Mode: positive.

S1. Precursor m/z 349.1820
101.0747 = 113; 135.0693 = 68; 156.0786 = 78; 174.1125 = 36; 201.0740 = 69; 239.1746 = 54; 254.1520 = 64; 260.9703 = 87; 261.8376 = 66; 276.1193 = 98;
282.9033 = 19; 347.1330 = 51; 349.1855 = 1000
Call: Ion formula probably C14H30NaO8+. This ion alone may not settle the call. Retention time: 2.4 min.

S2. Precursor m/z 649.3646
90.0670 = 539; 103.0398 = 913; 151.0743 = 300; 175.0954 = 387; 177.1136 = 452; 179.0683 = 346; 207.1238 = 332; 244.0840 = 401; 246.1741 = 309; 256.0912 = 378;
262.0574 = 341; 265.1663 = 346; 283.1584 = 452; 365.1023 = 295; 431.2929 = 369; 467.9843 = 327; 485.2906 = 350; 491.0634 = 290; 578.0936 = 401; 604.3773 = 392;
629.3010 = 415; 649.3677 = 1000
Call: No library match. Tentative formulas, best first: C39H54O6P+, score 0.09. Retention time: 3.1 min.

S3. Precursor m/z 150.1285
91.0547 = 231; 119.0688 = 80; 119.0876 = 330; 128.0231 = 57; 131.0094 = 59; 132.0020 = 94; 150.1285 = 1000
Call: Ion formula C10H16N+; adduct and structure open. A better scan would help confirm this. Retention time: 3.1 min.

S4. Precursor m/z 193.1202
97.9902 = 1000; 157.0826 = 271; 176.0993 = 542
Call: Ion formula probably C10H18NaO2+. This ion alone may not settle the call. Retention time: 3.5 min.

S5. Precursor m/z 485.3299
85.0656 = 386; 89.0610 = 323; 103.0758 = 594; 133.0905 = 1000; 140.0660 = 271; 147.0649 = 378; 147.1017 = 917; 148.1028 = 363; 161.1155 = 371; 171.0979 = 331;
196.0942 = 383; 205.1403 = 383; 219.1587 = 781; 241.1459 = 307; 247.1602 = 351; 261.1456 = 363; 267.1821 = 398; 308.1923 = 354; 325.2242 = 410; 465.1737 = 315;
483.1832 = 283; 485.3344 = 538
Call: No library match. Formula: undetermined. Fragments with one fitting formula: 89.0610 C4H9O2+. Often a marker: 89.0610 (polyethylene glycol unit); isomers are possible. Retention time: 3.6 min.

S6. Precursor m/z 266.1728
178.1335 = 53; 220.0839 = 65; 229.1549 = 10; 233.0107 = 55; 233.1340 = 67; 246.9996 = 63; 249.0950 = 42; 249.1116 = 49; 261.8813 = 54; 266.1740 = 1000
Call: Ion formula probably C15H24NO3+. A better scan would help confirm this. Retention time: 4.1 min.

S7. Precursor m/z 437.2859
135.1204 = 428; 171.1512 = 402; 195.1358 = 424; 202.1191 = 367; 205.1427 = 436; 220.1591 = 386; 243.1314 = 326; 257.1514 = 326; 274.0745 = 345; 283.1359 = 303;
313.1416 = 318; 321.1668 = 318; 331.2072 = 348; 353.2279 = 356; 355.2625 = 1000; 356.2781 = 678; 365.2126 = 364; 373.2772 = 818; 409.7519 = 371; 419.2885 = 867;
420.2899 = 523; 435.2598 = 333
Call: Ion formula probably C25H41O6+. A better scan would help confirm this. Some main peaks are unassigned, so the spectrum may be mixed. Retention time: 4.6 min.

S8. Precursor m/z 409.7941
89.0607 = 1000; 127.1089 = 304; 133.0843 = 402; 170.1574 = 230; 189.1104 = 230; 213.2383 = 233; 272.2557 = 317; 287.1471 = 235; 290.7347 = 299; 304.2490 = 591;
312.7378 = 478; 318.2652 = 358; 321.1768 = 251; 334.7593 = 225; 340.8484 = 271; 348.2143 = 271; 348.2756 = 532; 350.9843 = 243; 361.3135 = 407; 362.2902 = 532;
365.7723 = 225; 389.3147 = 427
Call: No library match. Formula: undetermined. Neutral losses: C2H5NO2 to 334.7593. Fragments with one fitting formula: 89.0607 C4H9O2+. Often a marker: 89.0607 (polyethylene glycol unit); isomers are possible. Retention time: 5.0 min.

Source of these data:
Organism or sample type: Homo sapiens
Acquired on: maXis
Preparation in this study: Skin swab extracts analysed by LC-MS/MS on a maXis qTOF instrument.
Run details: material: skin swab extract
Dataset: skin swabs
MassIVE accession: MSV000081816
